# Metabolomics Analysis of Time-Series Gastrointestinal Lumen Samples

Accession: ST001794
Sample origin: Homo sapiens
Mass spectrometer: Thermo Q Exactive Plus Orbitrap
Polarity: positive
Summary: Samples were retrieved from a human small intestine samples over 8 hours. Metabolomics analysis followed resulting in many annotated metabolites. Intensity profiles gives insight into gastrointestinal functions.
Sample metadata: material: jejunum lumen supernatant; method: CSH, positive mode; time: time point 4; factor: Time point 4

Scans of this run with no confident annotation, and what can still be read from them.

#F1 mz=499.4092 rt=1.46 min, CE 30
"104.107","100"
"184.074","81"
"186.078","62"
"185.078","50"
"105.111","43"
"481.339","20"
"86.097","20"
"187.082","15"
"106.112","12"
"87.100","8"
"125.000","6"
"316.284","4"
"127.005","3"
Fragments with one fitting formula: 104.107 C5H14NO+, 86.097 C5H12N+. Commonly read as 104.107 (choline), though other structures fit. The spectrum may be mixed.

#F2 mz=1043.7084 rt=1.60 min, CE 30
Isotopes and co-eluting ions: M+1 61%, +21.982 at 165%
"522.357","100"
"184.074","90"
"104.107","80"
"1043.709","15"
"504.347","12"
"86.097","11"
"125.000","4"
Ion formula C52H105N2O14P2+; adduct and structure open. Class: Glycerophospholipids. (p = 0.99).
Annotated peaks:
86.097 C5H12N+
104.107 C5H14NO+
125.000 C2H6O4P+
184.074 C5H15NO4P+
504.347 C26H51NO6P+
1043.709 C52H105N2O14P2+ precursor

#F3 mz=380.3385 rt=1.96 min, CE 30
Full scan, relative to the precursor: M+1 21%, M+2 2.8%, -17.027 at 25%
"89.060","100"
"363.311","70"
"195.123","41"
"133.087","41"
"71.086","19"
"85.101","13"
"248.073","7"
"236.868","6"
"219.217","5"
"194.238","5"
Likely 3,6,9,12-Tetraoxatetracosan-1-ol, CCCCCCCCCCCCOCCOCCOCCOCCO or a close isomer (C20H42O5, [M+NH4]+). Class: Organooxygen compounds. (p = 0.80).
Annotated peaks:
71.086 C5H11+
85.101 C6H13+
195.123 C8H19O5+
363.311 C20H43O5+
Possible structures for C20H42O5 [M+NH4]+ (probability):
3,6,9,12-Tetraoxatetracosan-1-ol, CCCCCCCCCCCCOCCOCCOCCOCCO (0.80)
2-[2-[2-[2-(3-methylundecoxy)ethoxy]ethoxy]ethoxy]ethanol, CCCCCCCCC(C)CCOCCOCCOCCOCCO (0.06)
none of these (0.14)
